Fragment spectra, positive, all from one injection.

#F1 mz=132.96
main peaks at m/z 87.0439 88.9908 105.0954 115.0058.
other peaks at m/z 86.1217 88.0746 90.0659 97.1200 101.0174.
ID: Reads as inorganic or metal-containing ion. This scan alone may not settle the call. Estimated probability 0.78. RT = 7.1 min

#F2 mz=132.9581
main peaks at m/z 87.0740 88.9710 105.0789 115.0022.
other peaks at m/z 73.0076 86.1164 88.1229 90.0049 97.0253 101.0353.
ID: Reads as inorganic or metal-containing ion. This scan alone may not settle the call. Estimated probability 0.69. RT = 7.1 min

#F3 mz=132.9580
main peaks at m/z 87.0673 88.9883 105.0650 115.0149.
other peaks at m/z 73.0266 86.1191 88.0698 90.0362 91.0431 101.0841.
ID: Reads as inorganic or metal-containing ion. This scan alone may not settle the call. Estimated probability 0.72. RT = 7.1 min

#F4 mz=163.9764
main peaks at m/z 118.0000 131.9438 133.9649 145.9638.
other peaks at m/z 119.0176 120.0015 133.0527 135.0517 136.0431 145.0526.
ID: Reads as inorganic or metal-containing ion. This scan alone may not settle the call. Estimated probability 0.75. RT = 7.1 min

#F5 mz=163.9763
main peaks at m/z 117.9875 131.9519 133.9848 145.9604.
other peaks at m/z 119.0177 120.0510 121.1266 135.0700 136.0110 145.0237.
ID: Reads as inorganic or metal-containing ion. This scan alone may not settle the call. Estimated probability 0.74. RT = 7.2 min

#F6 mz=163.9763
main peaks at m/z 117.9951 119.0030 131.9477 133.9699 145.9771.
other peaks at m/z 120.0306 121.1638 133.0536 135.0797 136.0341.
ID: Reads as inorganic or metal-containing ion. This scan alone may not settle the call. Estimated probability 0.74. RT = 7.1 min

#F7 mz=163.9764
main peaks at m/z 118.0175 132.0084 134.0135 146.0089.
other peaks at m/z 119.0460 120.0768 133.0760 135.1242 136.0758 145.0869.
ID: Reads as inorganic or metal-containing ion. This scan alone may not settle the call. Estimated probability 0.71. RT = 7.1 min

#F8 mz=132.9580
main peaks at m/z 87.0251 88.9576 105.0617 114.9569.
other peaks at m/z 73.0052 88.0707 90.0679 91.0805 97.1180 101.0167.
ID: Reads as inorganic or metal-containing ion. Estimated probability 0.80. RT = 7.2 min

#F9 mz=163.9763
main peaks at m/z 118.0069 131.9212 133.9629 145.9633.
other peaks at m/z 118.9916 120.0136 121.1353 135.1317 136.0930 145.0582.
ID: Reads as inorganic or metal-containing ion. This scan alone may not settle the call. Estimated probability 0.78. RT = 7.1 min

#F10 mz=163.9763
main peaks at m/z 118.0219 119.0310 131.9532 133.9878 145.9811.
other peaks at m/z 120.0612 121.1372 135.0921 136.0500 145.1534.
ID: Reads as inorganic or metal-containing ion. This scan alone may not settle the call. Estimated probability 0.77. RT = 7.1 min

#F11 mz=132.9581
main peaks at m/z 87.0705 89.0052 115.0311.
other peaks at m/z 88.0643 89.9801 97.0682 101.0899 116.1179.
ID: Reads as inorganic or metal-containing ion. This scan alone may not settle the call. Estimated probability 0.78. RT = 7.1 min

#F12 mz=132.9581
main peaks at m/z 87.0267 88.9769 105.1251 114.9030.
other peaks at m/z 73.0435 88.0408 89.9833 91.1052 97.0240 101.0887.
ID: Reads as inorganic or metal-containing ion. This scan alone may not settle the call. Estimated probability 0.67. RT = 7.2 min

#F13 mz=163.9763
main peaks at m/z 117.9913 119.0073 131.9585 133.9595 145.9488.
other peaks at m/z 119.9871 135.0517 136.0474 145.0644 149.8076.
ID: Reads as inorganic or metal-containing ion. This scan alone may not settle the call. Estimated probability 0.78. RT = 7.2 min

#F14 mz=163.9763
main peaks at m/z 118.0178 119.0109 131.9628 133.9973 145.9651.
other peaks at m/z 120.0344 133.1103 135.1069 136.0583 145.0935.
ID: Probably not a sample metabolite as such: iron adduct ion, FeC3H8O4+. This scan alone may not settle the call. Estimated probability 0.89. RT = 7.1 min

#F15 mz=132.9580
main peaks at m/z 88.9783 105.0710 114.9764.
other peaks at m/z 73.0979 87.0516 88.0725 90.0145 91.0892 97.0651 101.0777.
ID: Reads as inorganic or metal-containing ion. This scan alone may not settle the call. Estimated probability 0.69. RT = 7.2 min

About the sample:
MS platform: LTQ Orbitrap Velos (Thermo Scientific)
Run type: pooled QC
Dataset: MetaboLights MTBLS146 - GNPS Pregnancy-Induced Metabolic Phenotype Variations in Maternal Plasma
Keywords: Homo sapiens
Repository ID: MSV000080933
